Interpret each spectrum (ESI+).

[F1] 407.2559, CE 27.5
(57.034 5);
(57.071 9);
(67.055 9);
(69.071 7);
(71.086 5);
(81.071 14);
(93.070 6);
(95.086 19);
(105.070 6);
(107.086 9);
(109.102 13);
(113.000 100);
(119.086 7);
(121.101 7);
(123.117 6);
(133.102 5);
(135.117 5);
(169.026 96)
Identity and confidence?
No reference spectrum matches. Ranked ion formulas (unconfirmed): C20H40O6P+ (score 0.56, explains 85%); C25H36NaO3+ (score 0.08, explains 85%). If right, neutral C20H39O6P, [M+H]+. Assuming C20H40O6P+: peaks explained: 169.026 C4H10O5P+, 135.117 C10H15+, 133.102 C10H13+, 123.117 C9H15+, 121.101 C9H13+, 119.086 C9H11+, 113.000 CH6O4P+, 109.102 C8H13+, 107.086 C8H11+, 105.070 C8H9+, 95.086 C7H11+, 93.070 C7H9+, 81.071 C6H9+, 71.086 C5H11+, 69.071 C5H9+, 67.055 C5H7+, 57.071 C4H9+, 57.034 C3H5O+.

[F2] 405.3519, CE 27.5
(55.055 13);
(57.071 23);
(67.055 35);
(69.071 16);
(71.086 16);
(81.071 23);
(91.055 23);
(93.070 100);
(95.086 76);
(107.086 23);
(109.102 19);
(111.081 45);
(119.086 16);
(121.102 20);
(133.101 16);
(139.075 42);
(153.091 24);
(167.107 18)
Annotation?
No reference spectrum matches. No confident formula. By mass alone: 133.101 C10H13+, 121.102 C9H13+, 119.086 C9H11+, 111.081 C7H11O+, 109.102 C8H13+, 107.086 C8H11+, 95.086 C7H11+, 93.070 C7H9+, 91.055 C7H7+, 81.071 C6H9+, 71.086 C5H11+, 69.071 C5H9+. Commonly read as 91.055 (benzyl or tropylium), though other structures fit.

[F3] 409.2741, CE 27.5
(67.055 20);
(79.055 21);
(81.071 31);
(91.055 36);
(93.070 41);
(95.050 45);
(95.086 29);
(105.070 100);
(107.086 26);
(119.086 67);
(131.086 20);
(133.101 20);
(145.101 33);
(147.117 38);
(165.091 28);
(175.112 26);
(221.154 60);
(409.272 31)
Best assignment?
C27H37O3+; most likely C27H36O3 as [M+H]+. No structure assigned. Estimated probability 0.81.
Chance of each structure for C27H36O3 [M+H]+: Apo-10'-violaxanthal, CC(C=CC=O)=CC=CC=C(C)C=CC=C(C)C=CC12OC1(C)CC(O)CC2(C)C: 23% | CC(C=CC=O)=CC=CC=C(C)C=CC=C(C)C1C=C2C(C)(C)CC(O)CC2(C)O1 (in silico): 5% | CC(=O)CCCC(C)(C)C(=O)C=CC(C)=CC=CC(C)=CC=CC=C(C)C=CC=O: 3% | other: 69%
Annotated peaks: 67.055 C5H7+ | 79.055 C6H7+ | 81.071 C6H9+ | 91.055 C7H7+ | 93.070 C7H9+ | 95.050 C6H7O+ | 95.086 C7H11+ | 105.070 C8H9+ | 107.086 C8H11+ | 119.086 C9H11+ | 131.086 C10H11+ | 133.101 C10H13+ | 145.101 C11H13+ | 147.117 C11H15+ | 165.091 C10H13O2+ | 175.112 C12H15O+ | 221.154 C14H21O2+ | 409.272 C27H37O3+ (precursor)

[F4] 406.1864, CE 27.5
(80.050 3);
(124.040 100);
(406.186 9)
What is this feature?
C21H28NO7+; most likely C21H27NO7 as [M+H]+. No structure assigned. Estimated probability 0.79.
Annotated peaks: 124.040 C6H6NO2+ | 406.186 C21H28NO7+ (precursor)

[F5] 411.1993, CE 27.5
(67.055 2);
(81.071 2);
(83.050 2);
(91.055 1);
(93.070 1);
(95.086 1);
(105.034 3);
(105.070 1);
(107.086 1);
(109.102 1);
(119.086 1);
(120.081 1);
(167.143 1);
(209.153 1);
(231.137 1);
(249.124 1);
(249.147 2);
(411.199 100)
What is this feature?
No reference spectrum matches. No confident formula. Losses from the precursor: C6H10O5 to 249.147, C6H12O6 to 231.137. By mass alone: 167.143 C11H19O+, 120.081 C8H10N+, 119.086 C9H11+, 109.102 C8H13+, 107.086 C8H11+, 105.070 C8H9+, 95.086 C7H11+, 93.070 C7H9+, 91.055 C7H7+, 83.050 C5H7O+, 81.071 C6H9+, 67.055 C5H7+. Commonly read as 120.081 (phenylalanine immonium), 91.055 (benzyl or tropylium), though other structures fit.

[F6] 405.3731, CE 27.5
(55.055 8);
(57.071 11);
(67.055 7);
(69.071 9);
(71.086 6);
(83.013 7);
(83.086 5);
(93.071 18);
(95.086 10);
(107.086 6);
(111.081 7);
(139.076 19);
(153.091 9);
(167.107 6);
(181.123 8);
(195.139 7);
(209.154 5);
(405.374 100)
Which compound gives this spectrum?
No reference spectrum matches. No confident formula. By mass alone: 111.081 C7H11O+, 107.086 C8H11+, 95.086 C7H11+, 93.071 C7H9+, 83.086 C6H11+, 83.013 C4H3O2+, 69.071 C5H9+, 67.055 C5H7+.

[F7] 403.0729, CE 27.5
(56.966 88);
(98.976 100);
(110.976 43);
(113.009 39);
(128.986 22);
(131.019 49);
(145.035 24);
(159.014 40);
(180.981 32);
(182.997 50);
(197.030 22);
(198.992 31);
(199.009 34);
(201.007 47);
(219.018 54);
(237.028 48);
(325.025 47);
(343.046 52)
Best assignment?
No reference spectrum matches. No confident formula.

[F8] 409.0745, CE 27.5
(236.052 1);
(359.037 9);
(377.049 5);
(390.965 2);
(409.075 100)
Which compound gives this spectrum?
Best ion formula, uncertain: C16H18NaO11+.

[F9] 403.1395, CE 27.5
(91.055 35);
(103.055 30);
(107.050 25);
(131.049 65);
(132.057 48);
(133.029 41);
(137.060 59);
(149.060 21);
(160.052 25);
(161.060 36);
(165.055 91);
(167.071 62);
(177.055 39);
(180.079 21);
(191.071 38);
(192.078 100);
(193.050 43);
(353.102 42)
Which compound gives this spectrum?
[M+H]+ of C21H22O8; a weak lead is Bilagrewin, COc1cc(C2Oc3cc(C=CC=O)cc(OC)c3OC2CO)cc(OC)c1O or something close to it. Estimated probability 0.52.
Chance of each structure for C21H22O8 [M+H]+: Bilagrewin, COc1cc(C2Oc3cc(C=CC=O)cc(OC)c3OC2CO)cc(OC)c1O: 24% | other: 76%
Annotated peaks: 91.055 C7H7+ | 103.055 C8H7+ | 107.050 C7H7O+ | 131.049 C9H7O+ | 132.057 C9H8O+• | 133.029 C8H5O2+ | 137.060 C8H9O2+ | 149.060 C9H9O2+ | 160.052 C10H8O2+• | 161.060 C10H9O2+ | 165.055 C9H9O3+ | 167.071 C9H11O3+ | 177.055 C10H9O3+ | 180.079 C10H12O3+• | 191.071 C11H11O3+ | 192.078 C11H12O3+• | 193.050 C10H9O4+ | 353.102 C20H17O6+ loss of CH6O2

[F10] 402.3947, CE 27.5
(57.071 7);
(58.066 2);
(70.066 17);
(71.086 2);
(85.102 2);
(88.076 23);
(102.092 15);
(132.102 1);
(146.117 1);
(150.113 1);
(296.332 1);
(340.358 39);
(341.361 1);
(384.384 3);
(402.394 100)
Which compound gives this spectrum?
[M+H]+ of C24H51NO3; a weak lead is 2-[2-(2-hydroxyethoxy)ethyl-octadecylamino]ethanol, CCCCCCCCCCCCCCCCCCN(CCO)CCOCCO or something close to it. Estimated probability 0.64.
Chance of each structure for C24H51NO3 [M+H]+: 2-[2-(2-hydroxyethoxy)ethyl-octadecylamino]ethanol, CCCCCCCCCCCCCCCCCCN(CCO)CCOCCO: 64% | other: 36%
Annotated peaks: 57.071 C4H9+ | 58.066 C3H8N+ | 70.066 C4H8N+ | 71.086 C5H11+ | 85.102 C6H13+ | 88.076 C4H10NO+ | 102.092 C5H12NO+ | 340.358 C22H46NO+ loss of C2H6O2 | 384.384 C24H50NO2+ loss of H2O | 402.394 C24H52NO3+ (precursor)

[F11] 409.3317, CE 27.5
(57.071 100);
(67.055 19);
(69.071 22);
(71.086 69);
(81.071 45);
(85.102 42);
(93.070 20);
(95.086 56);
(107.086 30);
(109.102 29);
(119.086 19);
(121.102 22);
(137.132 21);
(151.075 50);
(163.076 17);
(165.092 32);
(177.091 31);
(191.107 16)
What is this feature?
C25H45O4+; most likely C25H44O4 as [M+H]+. No structure assigned. Estimated probability 0.73.
Annotated peaks: 57.071 C4H9+ | 67.055 C5H7+ | 69.071 C5H9+ | 71.086 C5H11+ | 81.071 C6H9+ | 85.102 C6H13+ | 93.070 C7H9+ | 95.086 C7H11+ | 107.086 C8H11+ | 109.102 C8H13+ | 119.086 C9H11+ | 121.102 C9H13+ | 137.132 C10H17+ | 151.075 C9H11O2+ | 163.076 C10H11O2+ | 165.092 C10H13O2+ | 177.091 C11H13O2+ | 191.107 C12H15O2+

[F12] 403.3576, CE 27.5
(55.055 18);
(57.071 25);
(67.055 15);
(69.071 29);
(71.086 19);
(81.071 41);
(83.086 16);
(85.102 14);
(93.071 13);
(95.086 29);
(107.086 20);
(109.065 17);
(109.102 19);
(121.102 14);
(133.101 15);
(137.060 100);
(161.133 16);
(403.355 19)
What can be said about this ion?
C27H47O2+; most likely C27H46O2 as [M+H]+. No structure assigned. Estimated probability 0.79.
Chance of each structure for C27H46O2 [M+H]+: delta-Tocopherol, Cc1cc(O)cc2c1OC(C)(CCCC(C)CCCC(C)CCCC(C)C)CC2: 46% | CC1=CC(=O)C=C(CCC(C)CCCC(C)CCCC(C)CCCC(C)C)C1=O (in silico): 6% | other: 48%
Annotated peaks: 55.055 C4H7+ | 57.071 C4H9+ | 67.055 C5H7+ | 69.071 C5H9+ | 71.086 C5H11+ | 81.071 C6H9+ | 83.086 C6H11+ | 85.102 C6H13+ | 93.071 C7H9+ | 95.086 C7H11+ | 107.086 C8H11+ | 109.065 C7H9O+ | 109.102 C8H13+ | 121.102 C9H13+ | 133.101 C10H13+ | 137.060 C8H9O2+ | 161.133 C12H17+ | 403.355 C27H47O2+ (precursor)

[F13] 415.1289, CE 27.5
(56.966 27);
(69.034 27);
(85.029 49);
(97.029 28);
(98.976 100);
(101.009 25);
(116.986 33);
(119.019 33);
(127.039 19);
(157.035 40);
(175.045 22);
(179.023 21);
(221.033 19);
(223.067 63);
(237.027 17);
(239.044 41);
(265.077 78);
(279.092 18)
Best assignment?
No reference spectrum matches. No confident formula. By mass alone: 127.039 C6H7O3+, 97.029 C5H5O2+, 85.029 C4H5O2+.

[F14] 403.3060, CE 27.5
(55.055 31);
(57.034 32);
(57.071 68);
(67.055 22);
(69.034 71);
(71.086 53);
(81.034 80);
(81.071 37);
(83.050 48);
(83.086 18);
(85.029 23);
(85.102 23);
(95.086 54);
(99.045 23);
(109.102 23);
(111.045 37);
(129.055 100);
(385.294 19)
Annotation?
[M+H]+ of C22H42O6; a weak lead is Span 40, CCCCCCCCCCCCCCCC(=O)OCC(O)C1OCC(O)C1O or something close to it. Class: Fatty Acyls. Estimated probability 0.66.
Chance of each structure: Span 40, CCCCCCCCCCCCCCCC(=O)OCC(O)C1OCC(O)C1O as [M+H]+: 66% | CCCCCCCCCCCCCCCC(=O)OC(C(O)CO)C(O)C(O)CO as [M+H-H2O]+: 7% | CCCCCCCCCCCCCCCC(=O)OC(CO)C(O)C(O)C(O)CO as [M+H-H2O]+: 6% | 2,3,4,5,6-pentahydroxyhexyl hexadecanoate, CCCCCCCCCCCCCCCC(=O)OCC(O)C(O)C(O)C(O)CO as [M+H-H2O]+: 5% | CCCCCCCCCCCCCCCC(=O)OC(CO)C1OCC(O)C1O as [M+H]+: 4% | other: 12%
Annotated peaks: 55.055 C4H7+ | 57.034 C3H5O+ | 57.071 C4H9+ | 67.055 C5H7+ | 69.034 C4H5O+ | 71.086 C5H11+ | 81.034 C5H5O+ | 81.071 C6H9+ | 83.050 C5H7O+ | 83.086 C6H11+ | 85.029 C4H5O2+ | 85.102 C6H13+ | 95.086 C7H11+ | 99.045 C5H7O2+ | 109.102 C8H13+ | 111.045 C6H7O2+ | 129.055 C6H9O3+

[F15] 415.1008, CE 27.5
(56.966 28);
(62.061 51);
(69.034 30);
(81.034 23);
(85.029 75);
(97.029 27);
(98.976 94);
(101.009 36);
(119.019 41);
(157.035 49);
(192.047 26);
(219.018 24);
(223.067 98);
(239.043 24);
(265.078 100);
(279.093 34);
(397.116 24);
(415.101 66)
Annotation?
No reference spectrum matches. No confident formula. By mass alone: 97.029 C5H5O2+, 85.029 C4H5O2+, 81.034 C5H5O+, 69.034 C4H5O+.

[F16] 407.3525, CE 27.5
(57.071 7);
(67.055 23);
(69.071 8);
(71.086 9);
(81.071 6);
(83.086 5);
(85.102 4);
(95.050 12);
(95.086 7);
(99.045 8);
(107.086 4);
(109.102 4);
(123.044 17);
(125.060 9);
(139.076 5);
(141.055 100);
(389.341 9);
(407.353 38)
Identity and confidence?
C26H47O3+; most likely C26H46O3 as [M+H]+. No structure assigned. Estimated probability 0.83.
Chance of each structure for C26H46O3 [M+H]+: 2-heptadecyl-4-hydroxy-2,3,4,6,7,8-hexahydrochromen-5-one, CCCCCCCCCCCCCCCCCC1CC(O)C2=C(CCCC2=O)O1: 11% | CC(C)CCCC(C)CCCC(C)CCCC1(C)CCC2=C(CCC(O)C2=O)O1 (in silico): 7% | 3-henicos-1-enyloxane-2,6-dione, CCCCCCCCCCCCCCCCCCCC=CC1CCC(=O)OC1=O: 3% | other: 79%
Annotated peaks: 57.071 C4H9+ | 67.055 C5H7+ | 69.071 C5H9+ | 71.086 C5H11+ | 81.071 C6H9+ | 83.086 C6H11+ | 85.102 C6H13+ | 95.050 C6H7O+ | 95.086 C7H11+ | 99.045 C5H7O2+ | 109.102 C8H13+ | 123.044 C7H7O2+ | 125.060 C7H9O2+ | 139.076 C8H11O2+ | 141.055 C7H9O3+ | 389.341 C26H45O2+ loss of H2O | 407.353 C26H47O3+ (precursor)

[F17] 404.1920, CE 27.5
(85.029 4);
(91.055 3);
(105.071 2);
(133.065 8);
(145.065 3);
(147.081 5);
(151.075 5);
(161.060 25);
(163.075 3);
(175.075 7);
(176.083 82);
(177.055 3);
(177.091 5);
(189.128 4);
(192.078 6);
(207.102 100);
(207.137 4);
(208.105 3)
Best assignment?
[M+NH4]+ of C18H26O9; a weak lead is Juniperoside, COc1cc(C=CCOC2OC(CO)C(O)C(O)C2O)cc(OC)c1OC or something close to it. Estimated probability 0.50.
Chance of each structure for C18H26O9 [M+NH4]+: Juniperoside, COc1cc(C=CCOC2OC(CO)C(O)C(O)C2O)cc(OC)c1OC: 15% | other: 85%
Annotated peaks: 85.029 C4H5O2+ | 133.065 C9H9O+ | 147.081 C10H11O+ | 151.075 C9H11O2+ | 161.060 C10H9O2+ | 175.075 C11H11O2+ | 176.083 C11H12O2+• | 177.091 C11H13O2+ | 207.102 C12H15O3+

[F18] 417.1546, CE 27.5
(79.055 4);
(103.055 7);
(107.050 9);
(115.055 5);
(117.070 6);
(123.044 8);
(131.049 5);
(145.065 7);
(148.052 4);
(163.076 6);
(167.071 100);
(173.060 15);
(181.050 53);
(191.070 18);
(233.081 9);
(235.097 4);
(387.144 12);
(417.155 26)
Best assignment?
[M+H-H2O]+ of C22H26O9; best candidate, uncertain: Ciwujiatone, COc1cc(C(=O)C2COC(c3cc(OC)c(O)c(OC)c3)C2CO)cc(OC)c1O. Class: Furanoid lignans. Estimated probability 0.56.
Chance of each structure for C22H26O9 [M+H-H2O]+: Ciwujiatone, COc1cc(C(=O)C2COC(c3cc(OC)c(O)c(OC)c3)C2CO)cc(OC)c1O: 56% | COc1cc(C2OCC3C2COC3(O)c2cc(OC)c(O)c(OC)c2)cc(OC)c1O (in silico): 3% | other: 41%
Annotated peaks: 103.055 C8H7+ | 107.050 C7H7O+ | 115.055 C9H7+ | 117.070 C9H9+ | 123.044 C7H7O2+ | 131.049 C9H7O+ | 145.065 C10H9O+ | 163.076 C10H11O2+ | 167.071 C9H11O3+ | 173.060 C11H9O2+ | 181.050 C9H9O4+ | 191.070 C11H11O3+ | 233.081 C13H13O4+ | 235.097 C13H15O4+ | 387.144 C21H23O7+ loss of CH2O | 417.155 C22H25O8+ (precursor)

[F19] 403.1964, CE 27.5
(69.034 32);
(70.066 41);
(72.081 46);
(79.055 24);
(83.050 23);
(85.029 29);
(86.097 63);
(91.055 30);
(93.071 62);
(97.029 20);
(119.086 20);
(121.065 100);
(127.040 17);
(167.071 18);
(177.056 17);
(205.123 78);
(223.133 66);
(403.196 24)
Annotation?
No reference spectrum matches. No confident formula. Losses from the precursor: C6H12O6 to 223.133. By mass alone: 167.071 C9H11O3+, 127.040 C6H7O3+, 121.065 C8H9O+, 119.086 C9H11+, 97.029 C5H5O2+, 93.071 C7H9+, 91.055 C7H7+, 86.097 C5H12N+, 83.050 C5H7O+, 79.055 C6H7+, 72.081 C4H10N+, 69.034 C4H5O+. Commonly read as 91.055 (benzyl or tropylium), 86.097 (leucine or isoleucine immonium), though other structures fit.

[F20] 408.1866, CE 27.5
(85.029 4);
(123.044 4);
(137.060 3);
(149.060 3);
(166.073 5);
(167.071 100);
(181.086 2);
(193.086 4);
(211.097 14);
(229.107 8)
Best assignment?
[M+NH4]+ of C17H26O10; a weak lead is COc1cc(CC(O)CO)cc(OC)c1OC1OC(CO)C(O)C(O)C1O or something close to it. Estimated probability 0.52.
Chance of each structure for C17H26O10 [M+NH4]+: COc1cc(CC(O)CO)cc(OC)c1OC1OC(CO)C(O)C(O)C1O: 52% | Todatriol glucoside, COc1cc(CC(O)COC2OC(CO)C(O)C(O)C2O)cc(O)c1OC: 10% | COc1cc(CC(O)COC2OC(CO)C(O)C(O)C2O)cc(OC)c1O: 6% | other: 32%
Annotated peaks: 167.071 C9H11O3+ | 211.097 C11H15O4+ | 229.107 C11H17O5+

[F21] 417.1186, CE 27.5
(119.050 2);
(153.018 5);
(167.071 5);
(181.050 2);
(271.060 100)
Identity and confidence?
C21H21O9+; most likely C21H21O9 as [M]+. No structure assigned. Estimated probability 0.71.
Chance of each structure for C21H21O9 [M]+: Pelargonidin 3-rhamnoside, CC1OC(Oc2cc3c(O)cc(O)cc3[o+]c2-c2ccc(O)cc2)C(O)C(O)C1O: 27% | other: 73%
Annotated peaks: 153.018 C7H5O4+ | 167.071 C9H11O3+ | 271.060 C15H11O5+

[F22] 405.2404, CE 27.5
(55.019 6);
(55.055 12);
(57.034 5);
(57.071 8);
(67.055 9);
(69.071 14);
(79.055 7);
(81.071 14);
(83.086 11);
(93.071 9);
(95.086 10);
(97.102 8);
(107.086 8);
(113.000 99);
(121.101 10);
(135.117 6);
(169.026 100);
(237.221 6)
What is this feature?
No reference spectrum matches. Ranked ion formulas (unconfirmed): C20H38O6P+ (score 0.26, explains 76%). By mass alone: 135.117 C10H15+, 121.101 C9H13+, 107.086 C8H11+, 97.102 C7H13+, 95.086 C7H11+, 93.071 C7H9+, 83.086 C6H11+, 81.071 C6H9+, 79.055 C6H7+, 57.071 C4H9+.

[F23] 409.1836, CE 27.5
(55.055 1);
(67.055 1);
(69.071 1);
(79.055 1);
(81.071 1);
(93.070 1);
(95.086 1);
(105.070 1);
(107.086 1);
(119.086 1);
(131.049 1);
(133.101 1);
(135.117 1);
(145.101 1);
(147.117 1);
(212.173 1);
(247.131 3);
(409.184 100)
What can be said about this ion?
Best ion formula, uncertain: C19H30NaO8+. Estimated probability 0.79.
Annotated peaks: 55.055 C4H7+ | 67.055 C5H7+ | 69.071 C5H9+ | 79.055 C6H7+ | 81.071 C6H9+ | 93.070 C7H9+ | 95.086 C7H11+ | 105.070 C8H9+ | 107.086 C8H11+ | 119.086 C9H11+ | 131.049 C9H7O+ | 133.101 C10H13+ | 135.117 C10H15+ | 145.101 C11H13+ | 147.117 C11H15+ | 247.131 C13H20NaO3+ | 409.184 C19H30NaO8+ (precursor)

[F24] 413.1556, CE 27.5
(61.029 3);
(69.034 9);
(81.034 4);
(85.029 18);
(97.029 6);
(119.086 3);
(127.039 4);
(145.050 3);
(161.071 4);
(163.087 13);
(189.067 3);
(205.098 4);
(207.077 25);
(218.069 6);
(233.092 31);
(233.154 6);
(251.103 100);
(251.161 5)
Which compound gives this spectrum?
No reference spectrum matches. Ranked ion formulas (unconfirmed): C18H25N2O9+ (score 0.58, explains 92%). If right, neutral C18H24N2O9, [M+H]+. Assuming C18H25N2O9+: main product ions: 251.103 C12H15N2O4+, 233.154 C15H21O2+, 233.092 C12H13N2O3+, 207.077 C10H11N2O3+, 163.087 C9H11N2O+, 127.039 C6H7O3+, 97.029 C5H5O2+, 85.029 C4H5O2+, 69.034 C4H5O+. Losses from the precursor: C6H10O5 to 251.103, C6H12O6 to 233.092.

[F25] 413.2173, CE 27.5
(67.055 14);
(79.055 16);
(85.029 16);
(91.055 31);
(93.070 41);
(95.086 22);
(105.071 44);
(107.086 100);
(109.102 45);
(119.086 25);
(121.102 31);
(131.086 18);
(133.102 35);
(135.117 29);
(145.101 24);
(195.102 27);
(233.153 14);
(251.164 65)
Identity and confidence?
Best ion formula, uncertain: C21H33O8+. Estimated probability 0.71.
Annotated peaks: 67.055 C5H7+ | 79.055 C6H7+ | 85.029 C4H5O2+ | 91.055 C7H7+ | 93.070 C7H9+ | 95.086 C7H11+ | 105.071 C8H9+ | 107.086 C8H11+ | 109.102 C8H13+ | 119.086 C9H11+ | 121.102 C9H13+ | 131.086 C10H11+ | 133.102 C10H13+ | 135.117 C10H15+ | 145.101 C11H13+ | 195.102 C11H15O3+

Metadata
Organism listed for the study: Euonymus alatus
Instrument: Q Exactive
Dataset: Reference metabolome of Euonymus alatus, several tissues, redundant spectra removed
